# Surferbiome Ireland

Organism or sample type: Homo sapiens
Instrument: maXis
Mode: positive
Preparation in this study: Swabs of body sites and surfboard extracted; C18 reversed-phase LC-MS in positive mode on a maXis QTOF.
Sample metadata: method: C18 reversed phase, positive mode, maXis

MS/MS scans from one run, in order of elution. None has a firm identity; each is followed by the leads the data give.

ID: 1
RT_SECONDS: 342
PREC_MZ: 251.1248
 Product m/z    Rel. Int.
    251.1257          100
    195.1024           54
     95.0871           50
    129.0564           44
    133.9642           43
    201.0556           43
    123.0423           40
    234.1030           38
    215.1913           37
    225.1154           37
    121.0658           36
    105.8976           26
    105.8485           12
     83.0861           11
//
Ion formula probably C12H20NaO4+. This ion alone may not settle the call. Much of the strong signal is not assigned to this ion.

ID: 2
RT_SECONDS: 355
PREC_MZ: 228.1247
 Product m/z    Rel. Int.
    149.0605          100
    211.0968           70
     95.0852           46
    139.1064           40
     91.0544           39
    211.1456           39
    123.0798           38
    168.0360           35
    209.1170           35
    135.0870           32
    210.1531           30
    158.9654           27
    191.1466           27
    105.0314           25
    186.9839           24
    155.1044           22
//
Candidate ion formulas, none certain: C11H18NO4+, score 0.48. Neutral losses: NH3 to 211.0968. Low-mass fragments fit 95.0852 C7H11+, 91.0544 C7H7+. Commonly read as 91.0544 (benzyl or tropylium), though other structures fit.

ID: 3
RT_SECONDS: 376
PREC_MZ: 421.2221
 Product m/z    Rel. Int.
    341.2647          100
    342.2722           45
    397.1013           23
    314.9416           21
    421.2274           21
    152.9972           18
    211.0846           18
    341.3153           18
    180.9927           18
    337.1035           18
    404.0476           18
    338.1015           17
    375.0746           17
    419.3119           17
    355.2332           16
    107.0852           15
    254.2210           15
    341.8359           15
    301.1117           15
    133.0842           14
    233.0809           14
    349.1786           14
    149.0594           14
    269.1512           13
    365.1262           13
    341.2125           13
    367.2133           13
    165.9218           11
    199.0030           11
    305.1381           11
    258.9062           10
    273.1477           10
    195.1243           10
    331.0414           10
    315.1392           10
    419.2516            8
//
Neutral losses: SO3 to 341.2647. Low-mass fragments fit 107.0852 C8H11+.

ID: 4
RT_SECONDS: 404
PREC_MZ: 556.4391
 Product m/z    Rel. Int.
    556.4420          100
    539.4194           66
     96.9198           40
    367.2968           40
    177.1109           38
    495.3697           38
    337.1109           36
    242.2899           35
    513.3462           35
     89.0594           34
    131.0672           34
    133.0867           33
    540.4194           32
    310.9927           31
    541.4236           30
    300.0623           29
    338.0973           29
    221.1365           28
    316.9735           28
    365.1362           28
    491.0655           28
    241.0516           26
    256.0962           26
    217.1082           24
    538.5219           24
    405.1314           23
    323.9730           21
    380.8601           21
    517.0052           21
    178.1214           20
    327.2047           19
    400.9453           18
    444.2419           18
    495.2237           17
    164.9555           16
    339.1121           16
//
Low-mass fragments fit 133.0867 C6H13O3+, 89.0594 C4H9O2+. Commonly read as 133.0867 (polyethylene glycol unit), 89.0594 (polyethylene glycol unit), though other structures fit.

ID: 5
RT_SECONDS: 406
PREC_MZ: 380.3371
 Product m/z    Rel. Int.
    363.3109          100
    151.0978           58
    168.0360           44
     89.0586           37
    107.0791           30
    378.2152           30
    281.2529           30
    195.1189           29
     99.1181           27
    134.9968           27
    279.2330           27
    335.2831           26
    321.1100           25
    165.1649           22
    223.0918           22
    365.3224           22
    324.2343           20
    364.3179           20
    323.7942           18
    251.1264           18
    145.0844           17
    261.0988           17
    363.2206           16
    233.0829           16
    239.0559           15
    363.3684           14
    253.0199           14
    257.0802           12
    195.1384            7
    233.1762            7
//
Ion formula probably C20H46NO5+. A better scan would help confirm this. Much of the strong signal is not assigned to this ion.

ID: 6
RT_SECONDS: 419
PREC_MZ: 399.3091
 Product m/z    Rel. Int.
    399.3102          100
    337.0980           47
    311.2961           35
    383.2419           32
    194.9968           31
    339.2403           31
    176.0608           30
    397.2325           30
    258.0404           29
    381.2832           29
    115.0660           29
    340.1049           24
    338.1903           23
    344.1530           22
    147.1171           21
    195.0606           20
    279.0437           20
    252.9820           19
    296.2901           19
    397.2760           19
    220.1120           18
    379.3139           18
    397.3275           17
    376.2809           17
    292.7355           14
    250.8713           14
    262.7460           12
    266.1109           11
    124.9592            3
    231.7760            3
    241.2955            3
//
Ion formula probably C21H44NaO5+. This ion alone may not settle the call. Much of the strong signal is not assigned to this ion.

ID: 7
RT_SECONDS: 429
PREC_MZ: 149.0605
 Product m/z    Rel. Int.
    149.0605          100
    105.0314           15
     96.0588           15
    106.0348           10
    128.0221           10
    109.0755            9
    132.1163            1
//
Ion formula probably C9H9O2+.

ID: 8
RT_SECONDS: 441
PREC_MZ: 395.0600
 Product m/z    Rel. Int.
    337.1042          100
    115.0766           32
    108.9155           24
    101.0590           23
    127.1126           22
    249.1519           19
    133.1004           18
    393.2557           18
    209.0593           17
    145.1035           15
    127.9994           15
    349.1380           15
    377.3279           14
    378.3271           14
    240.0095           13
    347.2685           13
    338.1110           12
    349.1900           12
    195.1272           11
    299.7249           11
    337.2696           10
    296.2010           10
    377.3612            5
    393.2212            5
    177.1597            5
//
Low-mass fragments fit 133.1004 C10H13+, 127.1126 C8H15O+.

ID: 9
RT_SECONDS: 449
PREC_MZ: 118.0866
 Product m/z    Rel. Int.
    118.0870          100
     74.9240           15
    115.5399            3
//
Ion formula probably C5H12NO2+. A better scan would help confirm this.

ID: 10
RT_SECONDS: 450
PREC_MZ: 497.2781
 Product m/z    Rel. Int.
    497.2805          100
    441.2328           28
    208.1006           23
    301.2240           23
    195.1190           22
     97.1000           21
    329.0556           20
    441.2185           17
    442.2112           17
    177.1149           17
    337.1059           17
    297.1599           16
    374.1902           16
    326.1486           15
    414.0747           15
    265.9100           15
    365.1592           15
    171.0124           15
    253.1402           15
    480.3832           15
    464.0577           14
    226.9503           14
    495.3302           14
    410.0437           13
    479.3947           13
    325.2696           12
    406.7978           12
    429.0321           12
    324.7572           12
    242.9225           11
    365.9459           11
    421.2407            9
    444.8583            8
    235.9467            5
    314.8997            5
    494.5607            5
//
Ion formula probably C28H43NaO4P+. This ion alone may not settle the call.

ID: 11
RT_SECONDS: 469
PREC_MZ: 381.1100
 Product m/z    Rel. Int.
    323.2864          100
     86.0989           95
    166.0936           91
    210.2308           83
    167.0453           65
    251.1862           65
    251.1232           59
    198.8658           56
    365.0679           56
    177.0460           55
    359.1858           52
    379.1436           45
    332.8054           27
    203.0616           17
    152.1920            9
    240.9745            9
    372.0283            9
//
Ion formula probably C20H22KO5+. This ion alone may not settle the call. Much of the strong signal is not assigned to this ion.

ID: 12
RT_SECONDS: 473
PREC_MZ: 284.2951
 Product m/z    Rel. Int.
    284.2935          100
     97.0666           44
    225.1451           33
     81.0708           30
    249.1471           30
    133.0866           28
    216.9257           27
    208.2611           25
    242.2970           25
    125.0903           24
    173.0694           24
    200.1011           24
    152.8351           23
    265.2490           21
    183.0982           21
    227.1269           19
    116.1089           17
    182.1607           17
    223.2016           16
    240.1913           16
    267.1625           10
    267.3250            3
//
Ion formula probably C18H38NO+. Much of the strong signal is not assigned to this ion.

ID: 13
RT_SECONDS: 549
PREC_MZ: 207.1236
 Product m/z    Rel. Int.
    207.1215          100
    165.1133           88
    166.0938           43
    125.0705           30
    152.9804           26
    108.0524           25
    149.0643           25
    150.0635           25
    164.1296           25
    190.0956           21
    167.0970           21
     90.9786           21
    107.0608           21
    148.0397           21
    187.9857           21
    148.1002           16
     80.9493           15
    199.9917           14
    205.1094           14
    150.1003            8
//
Neutral losses: NH3 to 190.0956, C2H2O to 165.1133.

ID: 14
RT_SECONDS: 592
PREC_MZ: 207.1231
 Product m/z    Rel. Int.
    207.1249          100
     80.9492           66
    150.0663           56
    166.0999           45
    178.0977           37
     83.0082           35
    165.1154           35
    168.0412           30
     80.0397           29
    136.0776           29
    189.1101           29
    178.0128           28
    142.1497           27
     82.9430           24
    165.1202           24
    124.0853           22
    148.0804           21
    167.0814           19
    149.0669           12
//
Ion formula probably C10H15N4O+. This spectrum alone may not be enough to confirm it. Much of the strong signal is not assigned to this ion.
